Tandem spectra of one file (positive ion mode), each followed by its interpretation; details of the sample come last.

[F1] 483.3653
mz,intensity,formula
81.070,4,C6H9+
89.060,46,
90.063,4,
95.085,5,C7H11+
115.037,78,C3H8NaO3+
133.086,25,
149.132,3,
177.112,5,
190.086,5,
283.175,17,
284.178,3,
391.316,3,
483.365,100,precursor
Result: Ion C26H52NaO6+, likely [M+Na]+ of C26H52O6; structure open. RT 6.4 min.

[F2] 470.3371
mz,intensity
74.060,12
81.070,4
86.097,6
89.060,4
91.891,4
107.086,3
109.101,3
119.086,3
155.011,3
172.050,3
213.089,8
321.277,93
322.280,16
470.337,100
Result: Small ions: 86.097 C5H12N+, 74.060 C3H8NO+. Formula: undetermined. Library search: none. RT 6.3 min.

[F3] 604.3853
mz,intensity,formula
87.044,46,C4H7O2+
89.060,3,
121.065,20,C8H9O+
163.076,11,C10H11O2+
177.128,100,C12H17O+ (piece *Cc1cc(C)c(O)c(C(C)(C)C)c1)
178.131,10,
207.102,54,C12H15O3+
208.105,5,
219.138,7,C14H19O2+ (piece *C(=O)CCc1cc(C)c(O)c(C(C)(C)C)c1)
263.165,60,C16H23O3+ (piece *CCOC(=O)CCc1cc(C)c(O)c(C(C)(C)C)c1)
264.168,8,
Result: [M+NH4]+ of C34H50O8, probably Cc1cc(CCC(=O)OCCOCCOCCOC(=O)CCc2cc(C)c(O)c(C(C)(C)C)c2)cc(C(C)(C)C)c1O. Likely class: Benzene and substituted derivatives. RT 6.3 min.
Chance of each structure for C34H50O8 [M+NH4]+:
  Cc1cc(CCC(=O)OCCOCCOCCOC(=O)CCc2cc(C)c(O)c(C(C)(C)C)c2)cc(C(C)(C)C)c1O: 85%
  none of these: 15%

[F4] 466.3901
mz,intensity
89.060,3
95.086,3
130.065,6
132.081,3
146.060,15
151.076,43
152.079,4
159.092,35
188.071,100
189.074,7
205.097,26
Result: Ion C28H52NO4+, likely [M+NH4]+ of C28H48O4; structure open. RT 6.3 min.

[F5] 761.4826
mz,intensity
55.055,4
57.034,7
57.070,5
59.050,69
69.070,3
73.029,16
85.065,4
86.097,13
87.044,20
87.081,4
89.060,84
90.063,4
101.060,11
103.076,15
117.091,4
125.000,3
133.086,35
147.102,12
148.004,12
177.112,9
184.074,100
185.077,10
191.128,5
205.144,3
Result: Small ions: 147.102 C7H15O3+, 133.086 C6H13O3+, 103.076 C5H11O2+, 101.060 C5H9O2+, 89.060 C4H9O2+, 87.044 C4H7O2+, 86.097 C5H12N+, 73.029 C3H5O2+, 59.050 C3H7O+, 57.034 C3H5O+. Formula: undetermined. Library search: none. RT 6.3 min.

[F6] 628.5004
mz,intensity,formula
55.055,3,
57.034,6,C3H5O+
59.050,32,C3H7O+
67.055,5,C5H7+
69.070,6,C5H9+
73.029,6,C3H5O2+
79.055,5,C6H7+
81.070,5,C6H9+
85.065,4,C5H9O+
87.044,9,C4H7O2+
89.060,100,C4H9O2+
90.063,3,
95.086,6,C7H11+
97.101,3,
101.060,5,C5H9O2+
103.076,4,C5H11O2+
104.107,7,
133.086,60,C6H13O3+
135.117,6,C10H15+
145.101,3,
147.102,4,
177.113,9,C8H17O4+
178.116,4,
214.121,4,
236.731,4,
313.892,4,
415.257,4,
545.375,4,
Result: [M+NH4]+ of C32H66O10; a weak lead is CCCCCCCCCCCCCCOCCOCCOCCOCCOCCOCCOCCOCCOCCO or something close to it. Likely class: Organooxygen compounds. RT 6.4 min.
Chance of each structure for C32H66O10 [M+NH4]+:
  CCCCCCCCCCCCCCOCCOCCOCCOCCOCCOCCOCCOCCOCCO: 59%
  none of these: 41%

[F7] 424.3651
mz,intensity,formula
57.070,18,C4H9+
69.070,28,C5H9+
81.070,30,C6H9+
89.060,73,
93.070,64,C7H9+
95.086,47,C7H11+
105.070,33,C8H9+
107.086,46,C8H11+
109.101,56,C8H13+
119.086,26,C9H11+
121.101,36,C9H13+
123.117,21,C9H15+
133.086,52,
133.101,32,C10H13+
135.117,54,C10H15+
147.117,31,C11H15+
149.024,100,
149.133,17,C11H17+
151.076,97,C9H11O2+
159.117,26,C12H15+
161.133,16,C12H17+
165.091,30,C10H13O2+
167.034,18,
187.148,20,C14H19+
189.091,24,
189.164,28,C14H21+
191.107,51,
239.149,47,C10H23O6+
Result: Composition C22H50NO6+; not identified further. Likely class: Organooxygen compounds. This scan alone may not settle the call. RT 6.4 min.

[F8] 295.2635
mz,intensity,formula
55.055,40,C4H7+
57.070,37,C4H9+
67.055,39,C5H7+
69.070,100,C5H9+
71.086,19,C5H11+
81.070,84,C6H9+
83.086,74,C6H11+
90.977,25,
93.070,27,C7H9+
95.086,77,C7H11+
97.101,74,C7H13+
105.070,23,C8H9+
107.086,27,C8H11+
109.101,54,C8H13+
111.117,33,C8H15+
119.086,30,C9H11+
121.101,43,C9H13+
123.117,28,C9H15+
133.101,45,C10H13+
135.117,31,C10H15+
147.117,37,C11H15+
149.133,36,C11H17+
151.112,18,C10H15O+
161.133,34,C12H17+
175.148,26,
245.227,82,C18H29+ (loss of CH6O2)
246.230,21,
263.237,55,C18H31O+ (loss of CH4O)
Result: Tentatively the lipid FA 18:1;O methyl ester (C19H36O3, [M+H-H2O]+). RT 6.3 min.

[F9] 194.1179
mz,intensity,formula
58.066,17,C3H8N+
59.050,3,C3H7O+
60.045,5,C2H6NO+
81.070,3,
89.060,19,
93.070,7,C7H9+
107.049,4,C7H7O+ (loss of C4H9NO)
107.086,7,C8H11+ (loss of C3H5NO2)
133.086,7,
135.044,46,C8H7O2+ (loss of C3H9N)
135.117,77,C10H15+ (loss of CHNO2)
136.048,5,
136.121,8,
152.143,3,
194.118,100,precursor
Result: Tentative composition C11H16NO2+. RT 6.3 min.
Chance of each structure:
  (3-carboxyphenyl)methyl-trimethylazanium, C[N+](C)(C)Cc1cccc(C(=O)O)c1 as [M]+: 30%
  (4-carboxyphenyl)methyl-trimethylazanium, C[N+](C)(C)Cc1ccc(C(=O)O)cc1 as [M]+: 17%
  1,3-Benzodioxolylbutanamine, CCC(N)Cc1ccc2c(c1)OCO2 as [M+H]+: 7%
  none of these: 46%

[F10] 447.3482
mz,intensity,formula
55.055,2,C4H7+
57.070,10,C4H9+
71.086,8,C5H11+
81.070,4,C6H9+
85.101,4,C6H13+
95.086,4,C7H11+
109.101,3,C8H13+
119.086,3,C9H11+
123.080,3,C8H11O+
151.076,13,C9H11O2+
181.050,10,C9H9O4+
191.107,3,C12H15O2+
195.065,37,C10H11O4+
196.069,4,
205.086,3,C12H13O3+
209.081,22,C11H13O4+
210.084,4,
223.097,26,C12H15O4+
237.112,26,C13H17O4+
238.116,5,
251.128,19,C14H19O4+
265.143,7,C15H21O4+
279.159,5,C16H23O4+
293.175,4,C17H25O4+
299.235,16,
307.191,4,C18H27O4+
321.206,3,C19H29O4+
447.347,100,precursor
Result: Tentative composition C28H47O4+. This scan alone may not settle the call. RT 6.3 min.

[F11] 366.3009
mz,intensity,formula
57.070,4,C4H9+
59.061,4,
62.060,10,C2H8NO+
67.055,4,C5H7+
69.070,11,C5H9+
71.086,4,
81.070,8,C6H9+
83.086,5,C6H11+
86.060,4,C4H8NO+
87.044,9,C4H7O2+
95.086,11,C7H11+
97.101,3,
98.060,3,
101.060,3,
104.071,10,C4H10NO2+
105.070,4,
107.086,5,C8H11+
109.101,8,C8H13+
135.117,7,C10H15+
179.143,4,C12H19O+
193.122,8,C12H17O2+
205.159,3,
306.280,100,C20H36NO+ (loss of C2H4O2)
307.283,24,
324.291,4,C20H38NO2+ (loss of C2H2O)
347.259,9,
348.263,4,
348.805,3,
Result: Ion C22H40NO3+, likely [M+H]+ of C22H39NO3; structure open. Likely class: Fatty Acyls. RT 6.3 min.
Chance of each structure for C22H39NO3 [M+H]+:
  CCCCCC=CCC=CCCCCCCCC(=O)NCCOC(C)=O (in silico): 22%
  none of these: 78%

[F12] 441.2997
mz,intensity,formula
69.070,8,C5H9+
81.070,26,C6H9+
83.086,7,C6H11+
90.977,15,
93.070,16,C7H9+
95.086,32,C7H11+
105.070,9,C8H9+
107.086,19,C8H11+
109.101,22,C8H13+
121.101,20,C9H13+
123.117,17,C9H15+
133.101,7,C10H13+
135.117,14,C10H15+
147.117,9,C11H15+
149.096,7,C10H13O+
149.133,12,C11H17+
150.068,26,C9H10O2+•
151.076,100,C9H11O2+
165.091,15,C10H13O2+
167.071,8,C9H11O3+
175.148,7,C13H19+
177.091,9,C11H13O2+
189.091,32,C12H13O2+
191.107,46,C12H15O2+
203.107,8,C13H15O2+
206.130,8,
207.102,11,C12H15O3+
424.297,7,
Result: Tentative composition C28H41O4+. RT 6.3 min.
Chance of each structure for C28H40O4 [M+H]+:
  13'-carboxy-gamma-tocotrienol, CC(=CCCC(C)=CCCC1(C)CCc2cc(O)c(C)c(C)c2O1)CCC=C(C)C(=O)O: 33%
  CC(=CCCC1(C)CCc2cc(O)cc(C)c2O1)CCC=C(C)CC(C)C=C(C)C(=O)O: 5%
  CC(=CCCC(C)=CCCC1(C)CCc2c(C)c(O)cc(C)c2O1)CCC=C(C)C(=O)O: 3%
  none of these: 59%

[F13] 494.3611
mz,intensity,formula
57.070,11,C4H9+
58.066,6,C3H8N+
62.061,12,C2H8NO+
67.055,7,C5H7+
69.070,9,C5H9+
71.086,5,C5H11+
81.070,8,C6H9+
83.086,8,C6H11+
84.081,11,C5H10N+
89.060,10,
95.086,13,C7H11+
98.984,16,H4O4P+
104.107,12,C5H14NO+
107.086,8,C8H11+
109.101,6,C8H13+
121.101,5,C9H13+
133.086,5,
133.101,5,C10H13+
135.117,7,C10H15+
155.011,35,C3H8O5P+
165.091,6,C10H13O2+
184.073,19,C5H15NO4P+
322.347,100,C22H44N+
323.350,23,
340.358,45,C22H46NO+
341.362,8,
476.350,8,C25H51NO5P+ (loss of H2O)
494.361,10,precursor
Result: Tentatively the lipid LPE O-20:1 (C25H52NO6P, [M+H]+). RT 6.3 min.

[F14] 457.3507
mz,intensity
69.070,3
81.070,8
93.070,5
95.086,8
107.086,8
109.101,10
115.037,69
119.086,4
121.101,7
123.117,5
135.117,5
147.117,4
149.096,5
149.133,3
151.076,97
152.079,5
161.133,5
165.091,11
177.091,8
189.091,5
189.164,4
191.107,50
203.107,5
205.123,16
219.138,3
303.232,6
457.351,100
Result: Small ions: 165.091 C10H13O2+, 151.076 C9H11O2+, 149.096 C10H13O+, 135.117 C10H15+, 123.117 C9H15+, 121.101 C9H13+, 109.101 C8H13+, 107.086 C8H11+, 95.086 C7H11+, 93.070 C7H9+, 81.070 C6H9+. Formula: undetermined. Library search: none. RT 6.3 min.

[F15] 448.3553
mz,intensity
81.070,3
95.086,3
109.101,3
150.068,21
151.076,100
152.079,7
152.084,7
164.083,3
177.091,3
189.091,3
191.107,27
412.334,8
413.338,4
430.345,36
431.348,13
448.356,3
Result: Mass differences fit H2O to 430.345. Small ions: 151.076 C9H11O2+. Candidate ion formulas, none certain: C24H51NO4P+, score 0.46; C26H46N3O3+, score 0.12. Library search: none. RT 6.2 min.

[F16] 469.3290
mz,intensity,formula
55.055,8,C4H7+
69.070,11,C5H9+
71.086,10,C5H11+
81.070,15,C6H9+
83.086,8,C6H11+
89.060,81,
95.086,26,C7H11+
98.984,9,
109.101,8,C8H13+
121.101,13,C9H13+
123.117,8,C9H15+
133.086,55,
133.101,10,C10H13+
135.117,8,C10H15+
145.101,8,C11H13+
147.117,11,C11H15+
149.133,8,C11H17+
155.011,19,
165.091,25,C10H13O2+
177.112,9,
191.093,8,
197.081,53,C10H13O4+
256.794,8,
283.176,28,
425.339,100,C27H46NaO2+ (loss of CO2)
426.343,34,
443.349,38,
469.329,49,precursor
Result: Ion C28H46NaO4+, likely [M+Na]+ of C28H46O4; structure open. RT 6.4 min.

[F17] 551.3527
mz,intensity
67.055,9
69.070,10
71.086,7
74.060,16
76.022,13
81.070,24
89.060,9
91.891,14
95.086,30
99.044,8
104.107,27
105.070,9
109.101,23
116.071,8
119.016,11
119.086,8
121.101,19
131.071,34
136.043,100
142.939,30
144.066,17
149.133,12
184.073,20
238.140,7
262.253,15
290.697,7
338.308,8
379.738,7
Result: Small ions: 149.133 C11H17+, 144.066 C6H10NO3+, 131.071 C6H11O3+, 121.101 C9H13+, 119.086 C9H11+, 116.071 C5H10NO2+, 109.101 C8H13+, 105.070 C8H9+, 104.107 C5H14NO+, 99.044 C5H7O2+, 95.086 C7H11+, 89.060 C4H9O2+, 81.070 C6H9+, 74.060 C3H8NO+, 71.086 C5H11+, 69.070 C5H9+, 67.055 C5H7+. Candidate ion formulas, none certain: C30H51N2O5S+, score 0.15. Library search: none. RT 6.4 min.

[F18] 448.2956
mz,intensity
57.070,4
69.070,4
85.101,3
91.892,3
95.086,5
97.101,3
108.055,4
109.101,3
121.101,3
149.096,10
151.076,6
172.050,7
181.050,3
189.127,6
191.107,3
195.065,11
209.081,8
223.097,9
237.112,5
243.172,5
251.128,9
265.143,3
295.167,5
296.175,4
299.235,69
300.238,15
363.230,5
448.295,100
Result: Small ions: 151.076 C9H11O2+, 149.096 C10H13O+, 95.086 C7H11+, 69.070 C5H9+, 57.070 C4H9+. Formula: undetermined. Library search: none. RT 6.4 min.

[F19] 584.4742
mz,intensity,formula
55.055,4,C4H7+
57.070,6,C4H9+
69.070,5,C5H9+
71.086,5,C5H11+
81.070,8,C6H9+
87.044,7,C4H7O2+
89.060,100,C4H9O2+
91.893,4,
93.070,5,C7H9+
95.086,13,C7H11+
105.070,5,C8H9+
107.086,8,C8H11+
109.101,9,C8H13+
119.086,9,C9H11+
121.101,8,C9H13+
132.012,5,
133.086,59,C6H13O3+
133.101,8,C10H13+
135.117,5,C10H15+
145.101,9,C11H13+
147.117,6,C11H15+
157.102,6,C12H13+
159.117,6,C12H15+
171.117,5,C13H15+
175.148,6,C13H19+
177.112,13,C8H17O4+
283.176,4,C12H27O7+
371.229,16,C16H35O9+
Result: Tentative composition C30H66NO9+. RT 6.4 min.
Chance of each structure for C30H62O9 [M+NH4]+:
  CCCCCCCCCCCCCCOCCOCCOCCOCCOCCOCCOCCOCCO: 39%
  none of these: 61%

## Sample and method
Source: Mus musculus
Mass spectrometer: Q Exactive
Preparation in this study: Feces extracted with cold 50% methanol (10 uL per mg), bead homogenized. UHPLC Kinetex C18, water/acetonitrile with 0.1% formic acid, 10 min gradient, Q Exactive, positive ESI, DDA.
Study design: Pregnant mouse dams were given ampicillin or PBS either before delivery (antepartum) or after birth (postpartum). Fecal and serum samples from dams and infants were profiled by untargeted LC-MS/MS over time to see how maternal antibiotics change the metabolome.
Method: C18 positive mode DDA Q Exactive
Material: feces
Title: Maternal Infant Mouse Antibiotics
Keywords: antibiotics, milk
